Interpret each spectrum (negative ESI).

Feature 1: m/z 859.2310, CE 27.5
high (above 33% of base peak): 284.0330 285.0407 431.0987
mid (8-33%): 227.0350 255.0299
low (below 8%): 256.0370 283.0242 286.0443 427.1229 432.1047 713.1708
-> C40H43O21-; most likely C40H44O21 as [M-H]-. No structure assigned. Class: Flavonoids.
Peak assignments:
- 713.1708 C34H33O17-
- 431.0987 C21H19O10-
- 285.0407 C15H9O6-
- 284.0330 C15H8O6-•
- 227.0350 C13H7O4-
Candidates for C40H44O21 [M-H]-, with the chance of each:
- CC1OC(Oc2cc(O)c3c(=O)c(OC4OC(CO)C(O)C(O)C4O)c(-c4ccc(O)cc4)oc3c2)C(OC2OC(COC(=O)c3ccccc3)C(O)C(O)C2O)C(O)C1O (0.44)
- other (0.56)

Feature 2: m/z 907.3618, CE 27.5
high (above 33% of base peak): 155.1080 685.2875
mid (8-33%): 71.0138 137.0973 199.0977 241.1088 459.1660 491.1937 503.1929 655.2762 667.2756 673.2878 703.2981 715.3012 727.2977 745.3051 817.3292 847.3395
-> Ion formula probably C44H59O20-.
Peak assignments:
- 847.3395 C42H55O18- loss of C2H4O2
- 817.3292 C41H53O17- loss of C3H6O3
- 745.3051 C38H49O15-
- 727.2977 C38H47O14-
- 703.2981 C36H47O14-
- 685.2875 C36H45O13-
- 673.2878 C35H45O13-
- 667.2756 C36H43O12-
- 655.2762 C35H43O12-
- 503.1929 C26H31O10-
- 491.1937 C25H31O10-
- 459.1660 C24H27O9-
- 241.1088 C12H17O5-
- 199.0977 C10H15O4-
- 155.1080 C9H15O2-
- 137.0973 C9H13O-
- 71.0138 C3H3O2-

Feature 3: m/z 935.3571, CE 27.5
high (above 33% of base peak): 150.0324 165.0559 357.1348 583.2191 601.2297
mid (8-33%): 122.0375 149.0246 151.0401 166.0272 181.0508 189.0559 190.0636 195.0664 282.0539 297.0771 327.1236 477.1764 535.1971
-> No confident match or formula.

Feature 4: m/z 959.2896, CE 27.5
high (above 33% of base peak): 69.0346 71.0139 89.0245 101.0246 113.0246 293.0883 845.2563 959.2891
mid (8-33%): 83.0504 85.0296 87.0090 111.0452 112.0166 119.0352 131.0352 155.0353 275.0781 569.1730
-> Low-mass fragments fit 155.0353 C7H7O4-, 113.0246 C5H5O3-, 111.0452 C6H7O2-, 101.0246 C4H5O3-, 89.0245 C3H5O3-, 87.0090 C3H3O3-, 85.0296 C4H5O2-, 83.0504 C5H7O-, 71.0139 C3H3O2-, 69.0346 C4H5O-. Commonly read as 113.0246 (hexuronic acid or hexose fragment), 89.0245 (lactate), though other structures fit.

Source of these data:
Source given for the study: Clematis chinensis
Acquired on: Q Exactive
Data set: Reference metabolome of Clematis chinensis, several tissues, redundant spectra removed
